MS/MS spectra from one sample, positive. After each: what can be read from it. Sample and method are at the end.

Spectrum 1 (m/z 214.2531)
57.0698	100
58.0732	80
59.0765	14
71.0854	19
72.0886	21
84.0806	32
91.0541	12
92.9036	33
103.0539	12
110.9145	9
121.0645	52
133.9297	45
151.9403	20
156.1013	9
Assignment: Ion formula C14H32N+; adduct and structure open. Some main peaks are unassigned, so the spectrum may be mixed. RT 8.7 min.

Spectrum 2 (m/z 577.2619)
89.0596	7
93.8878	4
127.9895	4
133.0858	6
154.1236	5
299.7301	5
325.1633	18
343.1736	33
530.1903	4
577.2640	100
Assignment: Ion formula probably C28H42NaO11+. This scan alone may not settle the call. Confidence 0.79. RT 8.7 min.

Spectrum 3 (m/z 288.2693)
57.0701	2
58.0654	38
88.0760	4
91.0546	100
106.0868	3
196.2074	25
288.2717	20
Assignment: Tentatively benzyl-dimethyl-undec-10-enylazanium, C=CCCCCCCCCC[N+](C)(C)Cc1ccccc1 or a related isomer (C20H34N, [M]+). Confidence 0.62. RT 8.7 min.
Structure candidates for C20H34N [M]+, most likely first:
benzyl-dimethyl-undec-10-enylazanium, C=CCCCCCCCCC[N+](C)(C)Cc1ccccc1 (0.62)
not listed (0.38)

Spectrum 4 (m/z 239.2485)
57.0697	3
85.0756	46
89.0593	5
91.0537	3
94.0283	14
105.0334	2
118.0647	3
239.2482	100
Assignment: Ion formula probably C15H31N2+. Confidence 0.80. RT 8.7 min.

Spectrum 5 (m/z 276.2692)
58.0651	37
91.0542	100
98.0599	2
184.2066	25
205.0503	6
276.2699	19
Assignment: Likely Benzyl-dimethyl-decylammonium, CCCCCCCCCC[N+](C)(C)Cc1ccccc1 or a close isomer (C19H34N, [M]+). Confidence 0.76. RT 8.8 min.
Structure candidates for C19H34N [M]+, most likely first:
Benzyl-dimethyl-decylammonium, CCCCCCCCCC[N+](C)(C)Cc1ccccc1 (0.76)
not listed (0.24)

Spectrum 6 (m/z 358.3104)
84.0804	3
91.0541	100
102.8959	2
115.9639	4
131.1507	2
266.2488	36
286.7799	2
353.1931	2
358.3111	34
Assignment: Ion formula probably C24H40NO+. Confidence 0.68. RT 8.8 min.

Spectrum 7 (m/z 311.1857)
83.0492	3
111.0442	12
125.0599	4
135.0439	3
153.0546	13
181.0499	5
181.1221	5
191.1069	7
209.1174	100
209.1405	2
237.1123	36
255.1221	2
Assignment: Ion C17H27O5+, likely [M+H]+ of C17H26O5; structure open. Confidence 0.89. RT 8.8 min.

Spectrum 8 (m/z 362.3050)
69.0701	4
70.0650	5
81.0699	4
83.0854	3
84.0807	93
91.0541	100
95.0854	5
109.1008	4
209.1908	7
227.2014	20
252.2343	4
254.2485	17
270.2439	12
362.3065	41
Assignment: Ion C23H40NO2+, likely [M]+ of C23H40NO2; structure open. Confidence 0.87. RT 8.8 min.

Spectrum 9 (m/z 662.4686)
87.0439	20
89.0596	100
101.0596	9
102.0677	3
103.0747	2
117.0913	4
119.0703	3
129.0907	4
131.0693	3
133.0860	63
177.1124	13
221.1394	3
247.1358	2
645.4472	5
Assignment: Ion C31H68NO13+, likely [M+NH4]+ of C31H64O13; structure open. Confidence 0.73. RT 8.9 min.
Structure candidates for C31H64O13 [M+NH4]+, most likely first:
CCCCCCCOCCOCCOCCOCCOCCOCCOCCOCCOCCOCCOCCOCCO (0.19)
CC(CO)OCC(C)OCC(C)OCC(C)OCC(C)OCC(C)OCC(C)OCCOCCOCCOCCOCCO (in silico) (0.07)
not listed (0.74)

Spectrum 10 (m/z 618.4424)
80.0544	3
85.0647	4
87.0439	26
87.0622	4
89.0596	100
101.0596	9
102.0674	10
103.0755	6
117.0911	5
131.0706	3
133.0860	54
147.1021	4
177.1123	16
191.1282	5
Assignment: Ion C29H64NO12+, likely [M+NH4]+ of C29H60O12; structure open. Confidence 0.86. RT 8.9 min.
Structure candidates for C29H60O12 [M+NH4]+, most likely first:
CC(CO)OCC(C)OCC(C)OCC(C)OCC(C)OCC(C)OCC(C)OCCOCCOCCOCCO (in silico) (0.10)
not listed (0.90)

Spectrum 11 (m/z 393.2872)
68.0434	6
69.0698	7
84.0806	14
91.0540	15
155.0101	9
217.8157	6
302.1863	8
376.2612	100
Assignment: Ion formula probably C21H37N4O3+. This scan alone may not settle the call. RT 8.9 min.

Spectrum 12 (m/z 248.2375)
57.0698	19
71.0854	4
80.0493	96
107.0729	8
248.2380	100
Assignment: Likely 1-dodecylpyridin-1-ium, CCCCCCCCCCCC[n+]1ccccc1 or a close isomer (C17H30N, [M]+). Class: Pyridines and derivatives. Confidence 0.74. RT 8.9 min.
Structure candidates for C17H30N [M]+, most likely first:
1-dodecylpyridin-1-ium, CCCCCCCCCCCC[n+]1ccccc1 (0.74)
not listed (0.26)

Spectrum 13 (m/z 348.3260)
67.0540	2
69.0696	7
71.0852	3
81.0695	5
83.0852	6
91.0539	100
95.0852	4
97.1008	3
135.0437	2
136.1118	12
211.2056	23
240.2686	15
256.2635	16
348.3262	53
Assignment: Ion C23H42NO+, likely [M]+ of C23H42NO; structure open. Confidence 0.85. RT 8.9 min.
Structure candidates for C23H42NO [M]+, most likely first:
CCCCCCCCCCCCC(O)C[N+](C)(C)Cc1ccccc1 (in silico) (0.16)
not listed (0.84)

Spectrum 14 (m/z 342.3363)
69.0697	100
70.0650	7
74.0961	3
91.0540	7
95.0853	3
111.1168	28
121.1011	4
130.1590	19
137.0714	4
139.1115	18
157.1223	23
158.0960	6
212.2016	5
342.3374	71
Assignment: By mass alone: 157.1223 C9H17O2+, 111.1168 C8H15+, 69.0697 C5H9+. Formula candidates: C21H44NO2+, score 0.54. If right, neutral C21H43NO2, [M+H]+. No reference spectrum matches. RT 8.9 min.

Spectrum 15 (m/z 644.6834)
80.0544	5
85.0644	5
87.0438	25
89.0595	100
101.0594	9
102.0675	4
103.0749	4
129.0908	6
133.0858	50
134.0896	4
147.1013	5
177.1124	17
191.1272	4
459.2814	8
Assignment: By mass alone: 133.0858 C6H13O3+, 89.0595 C4H9O2+, 87.0438 C4H7O2+. Possible markers: 133.0858 (polyethylene glycol unit), 89.0595 (polyethylene glycol unit). No formula scored well. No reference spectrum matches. RT 9.0 min.

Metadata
Sample origin: Escherichia coli
Instrument: Orbitrap ID-X
Preparation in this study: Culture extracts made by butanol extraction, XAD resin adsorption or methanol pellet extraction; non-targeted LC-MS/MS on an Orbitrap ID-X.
Run details: extract: butanol; method: Orbitrap ID-X LC-MS/MS
Study: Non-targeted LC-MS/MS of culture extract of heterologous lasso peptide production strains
